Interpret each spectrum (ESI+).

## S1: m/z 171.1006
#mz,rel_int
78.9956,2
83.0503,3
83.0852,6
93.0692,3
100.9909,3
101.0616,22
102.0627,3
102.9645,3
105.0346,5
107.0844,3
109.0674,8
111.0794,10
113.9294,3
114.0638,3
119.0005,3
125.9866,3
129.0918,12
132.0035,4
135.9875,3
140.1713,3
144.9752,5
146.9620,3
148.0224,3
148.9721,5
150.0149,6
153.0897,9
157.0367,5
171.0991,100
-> Losses from the precursor: H2O to 153.0897, C2H4O2 to 111.0794, CH2O2 + H2O to 107.0844. Retention time: 107 s.

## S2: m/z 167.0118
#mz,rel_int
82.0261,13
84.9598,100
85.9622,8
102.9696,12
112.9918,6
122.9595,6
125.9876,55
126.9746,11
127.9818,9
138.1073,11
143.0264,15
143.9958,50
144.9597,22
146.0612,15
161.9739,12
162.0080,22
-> Probably not a sample metabolite as such: calcium adduct ion, CaC5H7N2O2+. Retention time: 86 s.

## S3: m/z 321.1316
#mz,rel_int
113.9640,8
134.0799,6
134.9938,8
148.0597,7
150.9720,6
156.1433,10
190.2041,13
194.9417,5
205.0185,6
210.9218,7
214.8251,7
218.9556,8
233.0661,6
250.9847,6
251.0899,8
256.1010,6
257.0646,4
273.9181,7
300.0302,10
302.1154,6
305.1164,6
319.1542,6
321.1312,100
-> Ion formula probably C15H22NaO6+. Another ion of the same compound would help confirm this. Retention time: 128 s.

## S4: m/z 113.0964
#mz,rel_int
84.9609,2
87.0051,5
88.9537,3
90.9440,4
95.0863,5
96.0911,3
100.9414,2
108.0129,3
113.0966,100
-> Likely formula C7H12O ([M+H]+, ion C7H13O+). Retention time: 105 s.

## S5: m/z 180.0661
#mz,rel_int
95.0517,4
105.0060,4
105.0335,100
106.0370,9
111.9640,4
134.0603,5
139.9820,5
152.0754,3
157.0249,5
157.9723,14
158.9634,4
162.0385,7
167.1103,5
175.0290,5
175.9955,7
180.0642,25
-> Ion formula C9H10NO3+; adduct and structure open. Class: Benzene and substituted derivatives. This scan alone may not settle the call. Retention time: 104 s.
Annotated peaks: m/z 105.0335 C7H5O+ (loss of C2H5NO2); m/z 134.0603 C8H8NO+ (loss of CH2O2); m/z 180.0642 C9H10NO3+ precursor

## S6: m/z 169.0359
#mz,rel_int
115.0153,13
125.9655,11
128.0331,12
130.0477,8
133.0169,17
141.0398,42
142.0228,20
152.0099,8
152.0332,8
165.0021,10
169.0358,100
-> Tentatively Uric acid, O=c1[nH]c(=O)c2[nH]c(O)nc2[nH]1 (C5H4N4O3, [M+H]+). Retention time: 22 s.

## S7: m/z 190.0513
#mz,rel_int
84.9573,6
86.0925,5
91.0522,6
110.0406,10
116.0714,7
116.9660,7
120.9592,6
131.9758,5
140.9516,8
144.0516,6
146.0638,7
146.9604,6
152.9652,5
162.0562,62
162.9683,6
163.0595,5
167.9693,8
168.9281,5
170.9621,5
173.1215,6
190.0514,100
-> Likely formula C10H7NO3 ([M+H]+, ion C10H8NO3+). This scan alone may not settle the call. Retention time: 102 s.
Structure candidates for C10H7NO3 [M+H]+, most likely first: Kynurenic acid, O=C(O)c1cc(=O)c2ccccc2[nH]1 12%; none of these 88%
Annotated peaks: m/z 162.0562 C9H8NO2+ (loss of CO); m/z 190.0514 C10H8NO3+ precursor

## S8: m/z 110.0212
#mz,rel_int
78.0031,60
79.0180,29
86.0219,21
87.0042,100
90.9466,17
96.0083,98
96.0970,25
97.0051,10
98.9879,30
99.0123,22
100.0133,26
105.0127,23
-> Probably not a sample metabolite as such: magnesium adduct ion, MgC2H4N3O+. This scan alone may not settle the call. Retention time: 56 s.

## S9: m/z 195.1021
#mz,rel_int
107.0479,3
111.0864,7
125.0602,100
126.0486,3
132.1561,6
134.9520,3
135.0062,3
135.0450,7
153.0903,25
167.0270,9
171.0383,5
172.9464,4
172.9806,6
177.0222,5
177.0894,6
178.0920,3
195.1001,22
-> Likely formula C11H14O3 ([M+H]+, ion C11H15O3+). Retention time: 120 s.
Annotated peaks: m/z 125.0602 C7H9O2+ (loss of C4H6O); m/z 135.0450 C8H7O2+ (loss of C3H8O); m/z 153.0903 C9H13O2+ (loss of C2H2O); m/z 195.1001 C11H15O3+ precursor

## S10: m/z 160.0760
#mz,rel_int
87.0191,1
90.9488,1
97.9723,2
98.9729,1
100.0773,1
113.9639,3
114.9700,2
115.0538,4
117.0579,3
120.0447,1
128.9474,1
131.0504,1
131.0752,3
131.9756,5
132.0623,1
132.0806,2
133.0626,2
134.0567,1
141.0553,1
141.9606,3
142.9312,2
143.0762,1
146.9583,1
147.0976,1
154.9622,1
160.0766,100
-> Likely formula C10H9NO ([M+H]+, ion C10H10NO+). Retention time: 40 s.

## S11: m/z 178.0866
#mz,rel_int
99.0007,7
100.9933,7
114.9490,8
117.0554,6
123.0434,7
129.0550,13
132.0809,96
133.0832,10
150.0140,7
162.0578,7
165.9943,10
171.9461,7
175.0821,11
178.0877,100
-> Likely formula C10H11NO2 ([M+H]+, ion C10H12NO2+). This scan alone may not settle the call. Retention time: 127 s.
Structure candidates for C10H11NO2 [M+H]+, most likely first: 1,2,3,4-Tetrahydroisoquinoline-3-carboxylic acid, O=C(O)C1Cc2ccccc2CN1 11%; none of these 89%
Annotated peaks: m/z 123.0434 C7H7O2+ (loss of C3H5N); m/z 132.0809 C9H10N+ (loss of CH2O2); m/z 178.0877 C10H12NO2+ precursor

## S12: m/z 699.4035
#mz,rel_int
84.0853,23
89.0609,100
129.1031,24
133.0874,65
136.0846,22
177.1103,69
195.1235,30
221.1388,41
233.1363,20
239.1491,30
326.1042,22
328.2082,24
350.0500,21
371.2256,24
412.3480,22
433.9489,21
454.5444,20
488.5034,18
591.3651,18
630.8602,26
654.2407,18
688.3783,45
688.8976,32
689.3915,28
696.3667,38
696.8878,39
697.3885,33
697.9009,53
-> Not annotated. Retention time: 138 s.

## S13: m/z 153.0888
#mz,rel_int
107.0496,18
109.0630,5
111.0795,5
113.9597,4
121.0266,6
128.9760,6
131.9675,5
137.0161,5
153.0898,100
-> Ion formula probably C5H9N6+. Another ion of the same compound would help confirm this. Retention time: 104 s.

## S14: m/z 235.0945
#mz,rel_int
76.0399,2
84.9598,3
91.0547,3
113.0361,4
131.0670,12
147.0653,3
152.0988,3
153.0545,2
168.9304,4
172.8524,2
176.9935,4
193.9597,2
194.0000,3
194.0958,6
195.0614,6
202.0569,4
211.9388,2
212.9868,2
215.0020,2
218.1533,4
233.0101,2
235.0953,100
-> Unassigned. Retention time: 118 s.

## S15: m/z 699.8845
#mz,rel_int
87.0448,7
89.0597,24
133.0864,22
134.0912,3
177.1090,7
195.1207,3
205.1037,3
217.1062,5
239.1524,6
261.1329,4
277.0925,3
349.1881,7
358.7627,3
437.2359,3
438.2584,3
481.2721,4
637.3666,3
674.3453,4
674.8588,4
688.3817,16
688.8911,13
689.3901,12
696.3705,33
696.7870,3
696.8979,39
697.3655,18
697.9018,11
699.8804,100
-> Unknown. Retention time: 136 s.

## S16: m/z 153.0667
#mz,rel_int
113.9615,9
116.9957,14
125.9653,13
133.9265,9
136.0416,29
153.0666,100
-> Ion formula probably C7H9N2O2+. Retention time: 36 s.

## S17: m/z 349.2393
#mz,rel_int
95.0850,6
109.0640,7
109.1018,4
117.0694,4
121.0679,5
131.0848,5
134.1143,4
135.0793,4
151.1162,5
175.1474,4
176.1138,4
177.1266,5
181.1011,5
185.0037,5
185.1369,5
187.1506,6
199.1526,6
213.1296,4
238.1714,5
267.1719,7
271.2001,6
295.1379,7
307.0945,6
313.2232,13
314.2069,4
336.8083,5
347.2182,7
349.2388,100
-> Ion formula probably C21H33O4+. This scan alone may not settle the call. Retention time: 148 s.

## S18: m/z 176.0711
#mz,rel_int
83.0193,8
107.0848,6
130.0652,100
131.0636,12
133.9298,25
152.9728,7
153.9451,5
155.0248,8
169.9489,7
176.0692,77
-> Losses from the precursor: CH2O2 to 130.0652. Formula candidates: C10H10NO2+, score 0.55. The first would be C10H9NO2 as [M+H]+. Retention time: 133 s.

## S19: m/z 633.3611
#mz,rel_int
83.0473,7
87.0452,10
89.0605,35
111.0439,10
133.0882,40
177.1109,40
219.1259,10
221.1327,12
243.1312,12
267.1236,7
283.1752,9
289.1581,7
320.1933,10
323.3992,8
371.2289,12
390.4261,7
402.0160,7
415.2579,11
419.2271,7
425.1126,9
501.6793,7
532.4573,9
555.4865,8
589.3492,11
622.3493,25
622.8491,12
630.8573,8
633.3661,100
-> Unknown. Retention time: 135 s.

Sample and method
MS platform: maXis
Run type: pooled QC
Study: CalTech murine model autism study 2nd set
